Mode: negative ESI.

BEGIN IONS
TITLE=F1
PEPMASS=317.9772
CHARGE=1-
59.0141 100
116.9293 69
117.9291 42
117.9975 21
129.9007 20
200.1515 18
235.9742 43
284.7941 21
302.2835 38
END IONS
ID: Reads as inorganic or metal-containing ion. Estimated probability 0.80. Retention time: 4.7 min. CE 40.

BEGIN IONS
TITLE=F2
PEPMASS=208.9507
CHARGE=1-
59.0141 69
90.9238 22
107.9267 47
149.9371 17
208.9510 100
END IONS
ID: Reads as inorganic or metal-containing ion. Estimated probability 0.80. Retention time: 4.6 min. CE 40.

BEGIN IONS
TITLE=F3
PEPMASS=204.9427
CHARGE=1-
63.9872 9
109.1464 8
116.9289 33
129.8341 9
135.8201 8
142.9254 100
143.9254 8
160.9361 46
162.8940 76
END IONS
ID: Reads as inorganic or metal-containing ion. Estimated probability 0.80. Retention time: 4.6 min. CE 40.

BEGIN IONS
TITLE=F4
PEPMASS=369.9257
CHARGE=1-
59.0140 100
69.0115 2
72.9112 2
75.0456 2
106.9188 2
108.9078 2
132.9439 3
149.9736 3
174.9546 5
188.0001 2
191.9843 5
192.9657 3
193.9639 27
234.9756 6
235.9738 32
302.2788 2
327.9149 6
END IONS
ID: Reads as inorganic or metal-containing ion. Estimated probability 0.80. Retention time: 4.7 min. CE 40.

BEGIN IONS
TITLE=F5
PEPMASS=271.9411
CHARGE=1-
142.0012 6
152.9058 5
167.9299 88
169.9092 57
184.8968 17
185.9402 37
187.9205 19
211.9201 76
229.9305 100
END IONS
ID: Reads as inorganic or metal-containing ion. Estimated probability 0.80. Retention time: 4.6 min. CE 40.

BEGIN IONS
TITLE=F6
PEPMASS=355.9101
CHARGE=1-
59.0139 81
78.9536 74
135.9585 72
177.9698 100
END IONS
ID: Reads as inorganic or metal-containing ion. Estimated probability 0.65. Retention time: 4.5 min. CE 40.

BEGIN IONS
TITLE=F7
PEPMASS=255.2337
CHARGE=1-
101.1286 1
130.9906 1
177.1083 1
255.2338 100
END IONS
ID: Ion formula C16H31O2-; adduct and structure open. Retention time: 4.6 min. CE 40.

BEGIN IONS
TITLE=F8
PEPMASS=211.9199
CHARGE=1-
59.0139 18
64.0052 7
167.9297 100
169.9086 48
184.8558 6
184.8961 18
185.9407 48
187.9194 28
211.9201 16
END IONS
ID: Reads as inorganic or metal-containing ion. Estimated probability 0.80. Retention time: 4.5 min. CE 40.

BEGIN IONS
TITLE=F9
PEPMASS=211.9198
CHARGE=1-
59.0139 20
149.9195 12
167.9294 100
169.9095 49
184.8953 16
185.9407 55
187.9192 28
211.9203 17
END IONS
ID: Reads as inorganic or metal-containing ion. Estimated probability 0.80. Retention time: 4.7 min. CE 40.

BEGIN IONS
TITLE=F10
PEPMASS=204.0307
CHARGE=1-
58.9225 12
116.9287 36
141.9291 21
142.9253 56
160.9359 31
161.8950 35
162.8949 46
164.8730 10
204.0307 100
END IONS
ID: Reads as inorganic or metal-containing ion. Estimated probability 0.80. Retention time: 4.5 min. CE 40.

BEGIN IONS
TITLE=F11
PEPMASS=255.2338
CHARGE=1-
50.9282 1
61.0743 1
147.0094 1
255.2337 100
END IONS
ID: Ion formula C16H31O2-; adduct and structure open. Retention time: 4.4 min. CE 40.

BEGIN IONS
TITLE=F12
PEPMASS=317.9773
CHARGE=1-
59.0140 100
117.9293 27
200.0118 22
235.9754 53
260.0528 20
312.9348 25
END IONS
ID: Probably not a sample metabolite as such: salt cluster ion, C6H11NO8PNaK-. Estimated probability 0.83. Retention time: 4.5 min. CE 40.

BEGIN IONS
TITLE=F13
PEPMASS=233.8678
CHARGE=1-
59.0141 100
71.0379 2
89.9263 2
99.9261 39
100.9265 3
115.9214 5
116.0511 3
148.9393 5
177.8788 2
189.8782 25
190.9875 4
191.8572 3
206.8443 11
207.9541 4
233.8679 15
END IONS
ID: Reads as inorganic or metal-containing ion. Estimated probability 0.80. Retention time: 4.6 min. CE 40.

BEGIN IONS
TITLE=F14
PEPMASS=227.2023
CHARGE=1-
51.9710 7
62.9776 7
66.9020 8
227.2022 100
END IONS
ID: Ion formula probably C14H27O2-. Retention time: 4.6 min. CE 40.

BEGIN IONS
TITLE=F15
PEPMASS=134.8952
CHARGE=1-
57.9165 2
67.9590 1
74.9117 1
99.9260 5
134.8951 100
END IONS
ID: Reads as inorganic or metal-containing ion. Estimated probability 0.65. Retention time: 4.5 min. CE 40.

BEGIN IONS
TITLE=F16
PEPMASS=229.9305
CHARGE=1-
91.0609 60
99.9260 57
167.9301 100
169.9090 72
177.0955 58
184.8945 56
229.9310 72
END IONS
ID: Reads as inorganic or metal-containing ion. Estimated probability 0.65. Retention time: 4.5 min. CE 40.

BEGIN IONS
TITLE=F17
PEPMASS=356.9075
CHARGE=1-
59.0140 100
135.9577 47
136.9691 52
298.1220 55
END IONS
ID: Reads as inorganic or metal-containing ion. This scan alone may not settle the call. Estimated probability 0.78. Retention time: 4.7 min. CE 40.

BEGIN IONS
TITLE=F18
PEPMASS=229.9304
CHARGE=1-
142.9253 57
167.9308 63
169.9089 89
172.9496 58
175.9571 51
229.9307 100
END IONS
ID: Reads as inorganic or metal-containing ion. Estimated probability 0.65. Retention time: 4.7 min. CE 40.

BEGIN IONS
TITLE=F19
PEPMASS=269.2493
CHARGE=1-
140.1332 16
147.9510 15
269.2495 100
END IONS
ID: Ion formula probably C17H33O2-. This scan alone may not settle the call. Retention time: 4.5 min. CE 40.

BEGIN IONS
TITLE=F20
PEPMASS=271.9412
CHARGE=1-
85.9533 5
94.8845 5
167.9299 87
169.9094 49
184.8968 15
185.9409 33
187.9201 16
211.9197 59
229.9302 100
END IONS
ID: Reads as inorganic or metal-containing ion. Estimated probability 0.80. Retention time: 4.5 min. CE 40.

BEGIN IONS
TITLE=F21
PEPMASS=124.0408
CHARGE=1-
66.0349 37 C4H4N- (loss of C2H2O2)
94.0300 92 C5H4NO- (loss of CH2O)
94.0897 25
124.0410 100 precursor
END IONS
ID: Ion C6H6NO2-, likely [M-H]- of C6H7NO2; structure open. Estimated probability 0.88. Retention time: 4.6 min. CE 40.
Possible structures for C6H7NO2 [M-H]- (probability): 0.10 5-(hydroxymethyl)-1H-pyrrole-2-carbaldehyde, O=Cc1ccc(CO)[nH]1; 0.06 2-hydroxy-1-(1H-pyrrol-2-yl)ethanone, O=C(CO)c1ccc[nH]1 (in silico); 0.04 6-(hydroxymethyl)pyridin-3-ol, OCc1ccc(O)cn1; 0.80 something else

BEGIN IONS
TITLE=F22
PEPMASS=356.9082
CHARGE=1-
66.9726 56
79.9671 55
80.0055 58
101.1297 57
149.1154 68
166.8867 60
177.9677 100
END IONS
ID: Reads as inorganic or metal-containing ion. This scan alone may not settle the call. Estimated probability 0.78. Retention time: 4.6 min. CE 40.

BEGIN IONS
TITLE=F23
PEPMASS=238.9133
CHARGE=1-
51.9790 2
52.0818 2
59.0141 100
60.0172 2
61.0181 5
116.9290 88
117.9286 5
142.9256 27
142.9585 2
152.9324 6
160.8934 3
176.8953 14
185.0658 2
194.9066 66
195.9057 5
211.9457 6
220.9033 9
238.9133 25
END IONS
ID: Reads as inorganic or metal-containing ion. Estimated probability 0.80. Retention time: 4.6 min. CE 40.

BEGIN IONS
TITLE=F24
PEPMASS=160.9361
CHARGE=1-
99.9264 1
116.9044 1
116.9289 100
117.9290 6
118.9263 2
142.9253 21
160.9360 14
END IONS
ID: Reads as inorganic or metal-containing ion. Estimated probability 0.80. Retention time: 4.5 min. CE 40.

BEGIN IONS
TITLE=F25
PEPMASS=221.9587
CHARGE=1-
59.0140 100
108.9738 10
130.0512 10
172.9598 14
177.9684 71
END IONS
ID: Precursor loses CO2 to 177.9684. No formula scored well. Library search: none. Retention time: 4.5 min. CE 40.

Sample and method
Source: Mus musculus
MS platform: Thermo Q Exactive HF hybrid Orbitrap
Sample metadata: genotype: Shank3b knockout; material: anterior cingulate cortex; sample source: Anterior Cingulate Cortex; treatment: KO; chromatography: Reversed phase; Thermo Hypersil GOLD aQ (100 x 2.1mm,1.9um)
Study: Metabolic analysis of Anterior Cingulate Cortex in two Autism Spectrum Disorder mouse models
